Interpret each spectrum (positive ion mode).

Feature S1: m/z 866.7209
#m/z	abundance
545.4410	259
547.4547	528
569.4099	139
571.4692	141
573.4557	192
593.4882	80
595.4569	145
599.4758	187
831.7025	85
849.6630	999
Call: Tentative composition C55H96NO6+. Elutes at 26.1 min.

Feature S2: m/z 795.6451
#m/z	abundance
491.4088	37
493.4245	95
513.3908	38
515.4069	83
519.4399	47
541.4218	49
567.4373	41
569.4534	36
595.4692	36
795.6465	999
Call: Ion C49H88NaO6+, likely [M+Na]+ of C49H88O6; structure open. Elutes at 26.1 min.
Peak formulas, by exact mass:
491.4088 = C31H55O4+
493.4245 = C31H57O4+
519.4399 = C33H59O4+
541.4218 = C33H58NaO4+
567.4373 = C35H60NaO4+
595.4692 = C37H64NaO4+
795.6465 = precursor

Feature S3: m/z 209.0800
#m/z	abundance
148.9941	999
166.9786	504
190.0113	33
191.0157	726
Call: Tentative composition C11H13O4+. This scan alone may not settle the call. Some main peaks are unassigned, so the spectrum may be mixed. Elutes at 26.1 min.

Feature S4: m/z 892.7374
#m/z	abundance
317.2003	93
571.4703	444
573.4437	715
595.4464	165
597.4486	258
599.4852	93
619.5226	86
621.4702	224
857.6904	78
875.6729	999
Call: Tentative composition C57H98NO6+. Elutes at 26.2 min.

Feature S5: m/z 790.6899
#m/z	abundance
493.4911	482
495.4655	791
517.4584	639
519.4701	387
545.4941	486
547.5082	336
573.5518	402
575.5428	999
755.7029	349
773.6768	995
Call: Tentative composition C49H92NO6+. Elutes at 26.2 min.

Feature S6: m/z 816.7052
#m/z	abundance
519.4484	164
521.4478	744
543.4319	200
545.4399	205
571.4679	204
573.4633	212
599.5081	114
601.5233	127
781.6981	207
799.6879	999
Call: Composition C51H94NO6+; not identified further. Elutes at 26.3 min.

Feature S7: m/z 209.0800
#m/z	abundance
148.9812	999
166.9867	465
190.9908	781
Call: Tentative composition C11H13O4+. Some main peaks are unassigned, so the spectrum may be mixed. Elutes at 26.3 min.

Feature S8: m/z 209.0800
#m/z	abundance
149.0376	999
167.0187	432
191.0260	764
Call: Composition C11H13O4+; not identified further. This scan alone may not settle the call. Some main peaks are unassigned, so the spectrum may be mixed. Elutes at 26.5 min.

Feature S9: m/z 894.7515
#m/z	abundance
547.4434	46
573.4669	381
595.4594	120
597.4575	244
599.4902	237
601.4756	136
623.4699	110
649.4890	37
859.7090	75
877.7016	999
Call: Tentative composition C57H100NO6+. Some main peaks are unassigned, so the spectrum may be mixed. Elutes at 26.5 min.

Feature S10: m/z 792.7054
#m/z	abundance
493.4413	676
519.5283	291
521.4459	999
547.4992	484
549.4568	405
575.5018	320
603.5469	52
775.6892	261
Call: Composition C49H94NO6+; not identified further. Elutes at 26.5 min.

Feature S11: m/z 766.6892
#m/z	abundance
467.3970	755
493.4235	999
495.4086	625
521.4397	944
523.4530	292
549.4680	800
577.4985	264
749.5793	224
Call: Composition C47H92NO6+; not identified further. This scan alone may not settle the call. Elutes at 26.5 min.

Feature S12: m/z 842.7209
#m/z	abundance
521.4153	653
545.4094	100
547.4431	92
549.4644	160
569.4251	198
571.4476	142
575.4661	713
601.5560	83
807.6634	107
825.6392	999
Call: Tentative composition C53H96NO6+. Some main peaks are unassigned, so the spectrum may be mixed. Elutes at 26.5 min.

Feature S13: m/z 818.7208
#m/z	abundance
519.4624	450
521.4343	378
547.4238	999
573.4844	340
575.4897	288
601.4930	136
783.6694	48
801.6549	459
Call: Tentative composition C51H96NO6+. Class: Glycerolipids. Elutes at 26.6 min.
Peak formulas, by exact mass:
519.4624 = C30H63O6+
547.4238 = C33H57NO5+•
573.4844 = C37H65O4+
575.4897 = C36H65NO4+•

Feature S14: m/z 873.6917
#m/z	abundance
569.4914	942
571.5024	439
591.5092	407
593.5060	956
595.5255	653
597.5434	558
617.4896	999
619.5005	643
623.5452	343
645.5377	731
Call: Ion C55H94NaO6+, likely [M+Na]+ of C55H94O6; structure open. Class: Glycerolipids. This scan alone may not settle the call. Elutes at 26.6 min.
Peak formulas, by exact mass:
569.4914 = C38H65O3+
591.5092 = C39H68NaO2+
595.5255 = C35H72NaO5+
597.5434 = C37H73O5+

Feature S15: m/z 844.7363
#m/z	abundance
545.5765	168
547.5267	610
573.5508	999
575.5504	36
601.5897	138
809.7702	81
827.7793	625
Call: Composition C53H98NO6+; not identified further. This scan alone may not settle the call. Elutes at 26.6 min.

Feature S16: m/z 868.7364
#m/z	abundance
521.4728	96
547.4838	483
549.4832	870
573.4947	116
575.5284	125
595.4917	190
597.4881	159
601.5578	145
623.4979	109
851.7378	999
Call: Composition C55H98NO6+; not identified further. Elutes at 26.6 min.

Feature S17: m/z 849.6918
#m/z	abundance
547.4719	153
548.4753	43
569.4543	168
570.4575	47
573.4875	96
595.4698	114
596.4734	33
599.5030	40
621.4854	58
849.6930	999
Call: Tentative composition C53H94NaO6+. Elutes at 26.7 min.
Peak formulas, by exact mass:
547.4719 = C35H63O4+
573.4875 = C37H65O4+
599.5030 = C39H67O4+
621.4854 = C39H66NaO4+
849.6930 = precursor

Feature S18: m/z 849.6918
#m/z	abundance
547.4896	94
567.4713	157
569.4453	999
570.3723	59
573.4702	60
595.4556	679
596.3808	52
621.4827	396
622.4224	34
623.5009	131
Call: Composition C53H94NaO6+; not identified further. Another ion of the same compound would help confirm this. Elutes at 26.7 min.

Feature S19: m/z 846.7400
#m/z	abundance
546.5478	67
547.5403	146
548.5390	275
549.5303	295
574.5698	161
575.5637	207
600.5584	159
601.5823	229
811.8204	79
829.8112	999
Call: Tentative composition C53H98NO6+. The selected precursor is its M+2 isotope peak. Elutes at 26.7 min.

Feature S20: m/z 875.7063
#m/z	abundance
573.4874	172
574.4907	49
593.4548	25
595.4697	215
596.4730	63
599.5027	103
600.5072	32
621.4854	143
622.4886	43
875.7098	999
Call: Tentative composition C55H96NaO6+. Elutes at 26.7 min.
Peak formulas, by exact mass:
573.4874 = C37H65O4+
599.5027 = C39H67O4+
875.7098 = precursor

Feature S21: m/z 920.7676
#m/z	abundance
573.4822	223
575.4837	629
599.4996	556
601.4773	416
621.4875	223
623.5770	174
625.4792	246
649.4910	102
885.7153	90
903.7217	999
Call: Composition C59H102NO6+; not identified further. Elutes at 26.8 min.

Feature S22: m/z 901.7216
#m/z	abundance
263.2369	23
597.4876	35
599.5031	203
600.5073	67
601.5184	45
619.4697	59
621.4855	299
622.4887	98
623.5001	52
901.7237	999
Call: Tentative composition C57H98NaO6+. Elutes at 26.8 min.
Peak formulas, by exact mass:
263.2369 = C18H31O+
597.4876 = C39H65O4+
599.5031 = C39H67O4+
601.5184 = C39H69O4+
901.7237 = precursor

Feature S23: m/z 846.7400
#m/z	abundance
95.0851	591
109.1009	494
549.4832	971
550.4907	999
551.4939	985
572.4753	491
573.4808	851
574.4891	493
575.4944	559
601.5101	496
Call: Tentative composition C53H98NO6+. The selected precursor is its M+2 isotope peak. Elutes at 26.8 min.

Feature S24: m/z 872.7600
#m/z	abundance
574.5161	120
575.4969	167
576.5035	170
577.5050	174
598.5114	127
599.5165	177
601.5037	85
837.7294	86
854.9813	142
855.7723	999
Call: Tentative composition C55H100NO6+. The selected precursor is its M+2 isotope peak. Elutes at 26.9 min.

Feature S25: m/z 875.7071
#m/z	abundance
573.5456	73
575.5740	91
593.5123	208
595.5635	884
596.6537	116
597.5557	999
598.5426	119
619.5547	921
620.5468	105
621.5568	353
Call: Ion C55H96NaO6+, likely [M+Na]+ of C55H96O6; structure open. Class: Glycerolipids. This scan alone may not settle the call. Elutes at 26.9 min.
Peak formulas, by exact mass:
573.5456 = C35H73O5+
595.5635 = C38H75O4+
597.5557 = C39H74NaO2+
620.5468 = C41H73NaO2+•

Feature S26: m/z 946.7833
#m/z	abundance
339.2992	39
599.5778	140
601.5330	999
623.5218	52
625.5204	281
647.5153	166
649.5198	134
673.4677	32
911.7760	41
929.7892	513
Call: Tentative composition C61H104NO6+. Elutes at 26.9 min.
Peak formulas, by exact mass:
601.5330 = C43H69O+
623.5218 = C38H71O6+
625.5204 = C44H67NO+•
649.5198 = C43H69O4+

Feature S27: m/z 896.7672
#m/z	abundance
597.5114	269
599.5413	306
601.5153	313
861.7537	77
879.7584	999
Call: Composition C57H102NO6+; not identified further. Some main peaks are unassigned, so the spectrum may be mixed. Elutes at 26.9 min.

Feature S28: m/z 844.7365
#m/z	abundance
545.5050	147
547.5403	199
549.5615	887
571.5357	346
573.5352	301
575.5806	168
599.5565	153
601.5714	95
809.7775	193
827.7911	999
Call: Tentative composition C53H98NO6+. Elutes at 26.9 min.

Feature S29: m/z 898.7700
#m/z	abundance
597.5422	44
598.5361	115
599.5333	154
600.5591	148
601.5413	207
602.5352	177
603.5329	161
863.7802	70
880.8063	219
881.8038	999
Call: Tentative composition C57H102NO6+. The selected precursor is its M+2 isotope peak. Elutes at 26.9 min.

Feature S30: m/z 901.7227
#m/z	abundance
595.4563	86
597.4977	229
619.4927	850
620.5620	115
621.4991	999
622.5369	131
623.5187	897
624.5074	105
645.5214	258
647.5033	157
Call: Composition C57H98NaO6+; not identified further. Class: Glycerolipids. This scan alone may not settle the call. Elutes at 26.9 min.
Peak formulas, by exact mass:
597.4977 = C41H66NaO+
619.4927 = C38H67O6+
623.5187 = C36H72NaO6+
624.5074 = C39H69NaO4+•
647.5033 = C43H67O4+

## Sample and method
Sample origin: Homo sapiens
MS platform: LTQ Velos ETD
Run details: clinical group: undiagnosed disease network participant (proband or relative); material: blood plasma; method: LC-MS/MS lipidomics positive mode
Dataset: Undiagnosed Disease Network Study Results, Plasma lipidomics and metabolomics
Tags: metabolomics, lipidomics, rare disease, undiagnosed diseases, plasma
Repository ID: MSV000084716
